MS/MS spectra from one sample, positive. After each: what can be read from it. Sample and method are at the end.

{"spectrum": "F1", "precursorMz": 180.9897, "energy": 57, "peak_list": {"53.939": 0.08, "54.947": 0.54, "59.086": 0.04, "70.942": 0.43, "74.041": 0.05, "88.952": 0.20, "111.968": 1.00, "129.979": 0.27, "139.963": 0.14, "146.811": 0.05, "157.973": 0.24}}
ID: Likely inorganic or metal-containing ion. Estimated probability 0.80. Retention time: 5.3 min.

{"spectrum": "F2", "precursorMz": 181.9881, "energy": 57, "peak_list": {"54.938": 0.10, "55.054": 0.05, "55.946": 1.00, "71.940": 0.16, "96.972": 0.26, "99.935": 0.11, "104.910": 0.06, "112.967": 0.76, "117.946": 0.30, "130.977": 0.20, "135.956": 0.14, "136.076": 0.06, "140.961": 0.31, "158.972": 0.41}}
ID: Likely inorganic or metal-containing ion. Estimated probability 0.80. Retention time: 5.3 min.

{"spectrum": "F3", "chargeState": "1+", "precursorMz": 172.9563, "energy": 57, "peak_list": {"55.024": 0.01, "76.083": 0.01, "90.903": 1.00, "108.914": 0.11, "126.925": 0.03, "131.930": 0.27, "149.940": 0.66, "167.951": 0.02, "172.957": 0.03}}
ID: Likely inorganic or metal-containing ion. Estimated probability 0.80. Retention time: 5.3 min.

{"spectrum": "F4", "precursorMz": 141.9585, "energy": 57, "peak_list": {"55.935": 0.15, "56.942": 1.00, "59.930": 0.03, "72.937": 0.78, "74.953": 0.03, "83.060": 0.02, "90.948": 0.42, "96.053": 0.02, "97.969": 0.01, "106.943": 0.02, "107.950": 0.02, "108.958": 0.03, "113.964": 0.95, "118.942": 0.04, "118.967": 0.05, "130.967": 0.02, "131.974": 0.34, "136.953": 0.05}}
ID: Likely inorganic or metal-containing ion. Estimated probability 0.80. Retention time: 5.3 min.

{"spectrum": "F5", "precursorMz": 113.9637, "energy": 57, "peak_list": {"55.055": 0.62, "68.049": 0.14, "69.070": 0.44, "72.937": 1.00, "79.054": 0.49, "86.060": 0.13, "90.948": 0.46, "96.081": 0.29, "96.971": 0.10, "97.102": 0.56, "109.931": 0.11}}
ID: Likely iron adduct ion: FeC2H4NO+. A better scan would help confirm this. Estimated probability 0.95. The spectrum may be mixed. Retention time: 5.3 min.

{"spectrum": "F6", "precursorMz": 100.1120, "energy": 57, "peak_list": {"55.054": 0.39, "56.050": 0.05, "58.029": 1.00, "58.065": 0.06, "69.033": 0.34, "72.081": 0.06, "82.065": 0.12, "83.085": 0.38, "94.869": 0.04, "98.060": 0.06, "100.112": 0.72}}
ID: The ion is C6H14N+. A better scan would help confirm this. The spectrum may be mixed. Retention time: 5.3 min.

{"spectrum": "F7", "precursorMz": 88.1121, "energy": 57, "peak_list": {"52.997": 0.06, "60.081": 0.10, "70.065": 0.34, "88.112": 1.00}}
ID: The ion is C5H14N+. A better scan would help confirm this. Retention time: 5.3 min.

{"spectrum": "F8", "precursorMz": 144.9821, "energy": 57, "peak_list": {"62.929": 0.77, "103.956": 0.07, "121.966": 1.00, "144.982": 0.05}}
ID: Likely inorganic or metal-containing ion. Estimated probability 0.80. Retention time: 5.3 min.

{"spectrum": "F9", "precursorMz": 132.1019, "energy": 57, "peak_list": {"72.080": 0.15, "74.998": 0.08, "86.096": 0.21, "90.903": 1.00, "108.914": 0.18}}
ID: Ion C6H14NO2+, likely [M+H]+ of C6H13NO2; structure open. Much of the strong signal is not assigned to this ion. Retention time: 5.3 min.

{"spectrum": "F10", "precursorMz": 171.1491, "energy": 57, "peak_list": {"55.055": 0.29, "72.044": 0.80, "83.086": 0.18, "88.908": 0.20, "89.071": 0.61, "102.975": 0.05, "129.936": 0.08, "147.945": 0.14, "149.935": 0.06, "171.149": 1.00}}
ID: [M+H]+ of C9H18N2O, probably 3-Cyclohexyl-1,1-dimethylurea, CN(C)C(=O)NC1CCCCC1. Estimated probability 0.71. Retention time: 5.3 min.
Peaks: 171.149 precursor; 89.071 C3H9N2O+; 83.086 C6H11+ (*C1CCCCC1); 72.044 C3H6NO+; 55.055 C4H7+
Possible structures for C9H18N2O [M+H]+ (probability): 3-Cyclohexyl-1,1-dimethylurea, CN(C)C(=O)NC1CCCCC1, p=71%; something else, p=29%

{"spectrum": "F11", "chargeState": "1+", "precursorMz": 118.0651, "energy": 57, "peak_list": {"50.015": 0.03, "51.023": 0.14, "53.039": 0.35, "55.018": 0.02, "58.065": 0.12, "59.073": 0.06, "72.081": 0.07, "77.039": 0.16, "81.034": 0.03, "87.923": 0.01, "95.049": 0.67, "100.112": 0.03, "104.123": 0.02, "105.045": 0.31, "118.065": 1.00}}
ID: The ion is C8H8N+. Retention time: 5.3 min.

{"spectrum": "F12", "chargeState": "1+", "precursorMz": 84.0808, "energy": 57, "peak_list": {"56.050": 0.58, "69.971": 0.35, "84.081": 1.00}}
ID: Ion C5H10N+, likely [M+H]+ of C5H9N; structure open. A better scan would help confirm this. Estimated probability 0.71. Retention time: 5.3 min.
Peaks: 84.081 precursor; 56.050 C3H6N+
Possible structures for C5H9N [M+H]+ (probability): Pentanenitrile, CCCCC#N, p=29%; something else, p=71%

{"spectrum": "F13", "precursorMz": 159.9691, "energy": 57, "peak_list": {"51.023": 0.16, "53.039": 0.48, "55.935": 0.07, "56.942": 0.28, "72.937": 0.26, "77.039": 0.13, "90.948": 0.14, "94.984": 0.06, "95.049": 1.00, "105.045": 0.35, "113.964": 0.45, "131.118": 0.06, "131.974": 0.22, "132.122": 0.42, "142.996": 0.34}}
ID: Likely iron adduct ion: FeC3H6NO3+. Estimated probability 0.97. Retention time: 5.3 min.

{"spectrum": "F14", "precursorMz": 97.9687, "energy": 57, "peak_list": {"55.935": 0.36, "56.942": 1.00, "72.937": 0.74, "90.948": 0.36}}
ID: Likely inorganic or metal-containing ion. Estimated probability 0.80. Retention time: 5.3 min.

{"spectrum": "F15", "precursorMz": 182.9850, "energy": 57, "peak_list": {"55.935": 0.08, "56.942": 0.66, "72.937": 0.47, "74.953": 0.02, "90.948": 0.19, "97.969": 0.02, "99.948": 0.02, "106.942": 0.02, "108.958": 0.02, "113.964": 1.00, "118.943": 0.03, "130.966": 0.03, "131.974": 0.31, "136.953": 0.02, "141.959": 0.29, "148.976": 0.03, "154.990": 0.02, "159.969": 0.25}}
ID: Likely inorganic or metal-containing ion. Estimated probability 0.80. Retention time: 5.3 min.

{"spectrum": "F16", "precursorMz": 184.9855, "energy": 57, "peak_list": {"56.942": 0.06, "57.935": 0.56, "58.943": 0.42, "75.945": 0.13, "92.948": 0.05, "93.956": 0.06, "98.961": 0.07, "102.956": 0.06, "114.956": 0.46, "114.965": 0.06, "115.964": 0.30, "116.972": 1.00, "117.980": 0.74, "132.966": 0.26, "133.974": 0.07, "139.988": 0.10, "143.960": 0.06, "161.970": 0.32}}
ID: Likely inorganic or metal-containing ion. Estimated probability 0.80. Retention time: 5.4 min.

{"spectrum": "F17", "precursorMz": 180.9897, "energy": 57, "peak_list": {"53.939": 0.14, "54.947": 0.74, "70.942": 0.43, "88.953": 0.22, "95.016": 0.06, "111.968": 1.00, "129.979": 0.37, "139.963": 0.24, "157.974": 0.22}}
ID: Likely inorganic or metal-containing ion. Estimated probability 0.80. Retention time: 5.4 min.

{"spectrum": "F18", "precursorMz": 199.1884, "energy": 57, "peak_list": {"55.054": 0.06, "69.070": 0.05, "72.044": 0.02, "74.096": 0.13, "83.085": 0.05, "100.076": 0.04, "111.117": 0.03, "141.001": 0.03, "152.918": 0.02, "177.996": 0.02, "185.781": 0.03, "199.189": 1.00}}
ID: Tentatively Azacyclotridecan-2-one, O=C1CCCCCCCCCCCN1 (C12H23NO, [M+H]+). The selected precursor is its M+1 isotope peak. Estimated probability 0.65. Retention time: 5.4 min.

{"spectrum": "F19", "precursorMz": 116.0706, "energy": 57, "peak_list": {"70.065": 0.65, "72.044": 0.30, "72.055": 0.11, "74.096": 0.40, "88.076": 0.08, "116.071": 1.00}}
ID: [M+H]+ of C5H9NO2, probably Proline, O=C(O)C1CCCN1. Class: Carboxylic acids and derivatives. Estimated probability 0.74. Retention time: 5.4 min.
Peaks: 116.071 precursor; 88.076 C4H10NO+; 72.044 C3H6NO+; 70.065 C4H8N+ pyrrolinium (proline/pyrrolidine immonium)
Possible structures for C5H9NO2 [M+H]+ (probability): Proline, O=C(O)C1CCCN1, p=74%; something else, p=26%

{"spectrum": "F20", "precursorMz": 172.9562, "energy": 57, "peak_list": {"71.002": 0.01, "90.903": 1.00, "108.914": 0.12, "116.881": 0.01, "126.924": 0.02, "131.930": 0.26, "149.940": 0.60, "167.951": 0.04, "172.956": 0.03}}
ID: Likely inorganic or metal-containing ion. Estimated probability 0.80. Retention time: 5.4 min.

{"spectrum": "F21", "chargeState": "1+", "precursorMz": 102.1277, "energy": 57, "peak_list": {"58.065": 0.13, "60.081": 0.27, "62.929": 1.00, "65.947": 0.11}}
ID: Ion C6H16N+, likely [M+H]+ of C6H15N; structure open. Much of the strong signal is not assigned to this ion. Retention time: 5.4 min.

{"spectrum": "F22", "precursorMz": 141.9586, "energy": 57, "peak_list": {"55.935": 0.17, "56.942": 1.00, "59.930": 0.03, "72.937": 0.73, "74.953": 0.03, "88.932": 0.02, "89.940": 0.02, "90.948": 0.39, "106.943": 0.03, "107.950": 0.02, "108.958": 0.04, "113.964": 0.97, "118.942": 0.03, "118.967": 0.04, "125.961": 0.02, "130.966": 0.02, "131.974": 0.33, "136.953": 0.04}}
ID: Likely inorganic or metal-containing ion. Estimated probability 0.80. Retention time: 5.4 min.

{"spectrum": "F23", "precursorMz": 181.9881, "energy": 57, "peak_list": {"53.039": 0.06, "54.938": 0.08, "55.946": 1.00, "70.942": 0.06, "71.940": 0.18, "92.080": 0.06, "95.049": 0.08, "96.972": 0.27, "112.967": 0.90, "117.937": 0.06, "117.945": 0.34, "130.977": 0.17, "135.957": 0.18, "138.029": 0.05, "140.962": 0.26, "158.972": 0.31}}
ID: Likely inorganic or metal-containing ion. Estimated probability 0.80. Retention time: 5.4 min.

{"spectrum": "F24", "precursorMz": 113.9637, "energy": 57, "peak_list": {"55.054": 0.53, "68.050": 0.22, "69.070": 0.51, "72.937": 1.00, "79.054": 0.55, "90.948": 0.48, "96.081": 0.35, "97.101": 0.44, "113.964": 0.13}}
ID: Likely iron adduct ion: FeC2H4NO+. A better scan would help confirm this. Estimated probability 0.95. The spectrum may be mixed. Retention time: 5.4 min.

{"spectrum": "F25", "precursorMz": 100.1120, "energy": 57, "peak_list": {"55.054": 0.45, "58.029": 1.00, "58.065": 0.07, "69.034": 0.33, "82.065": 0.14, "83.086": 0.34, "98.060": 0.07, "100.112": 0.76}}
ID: The ion is C6H14N+. The spectrum may be mixed. Retention time: 5.4 min.

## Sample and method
Acquired on: Thermo Q Exactive HF hybrid Orbitrap
Run type: blank
Dataset: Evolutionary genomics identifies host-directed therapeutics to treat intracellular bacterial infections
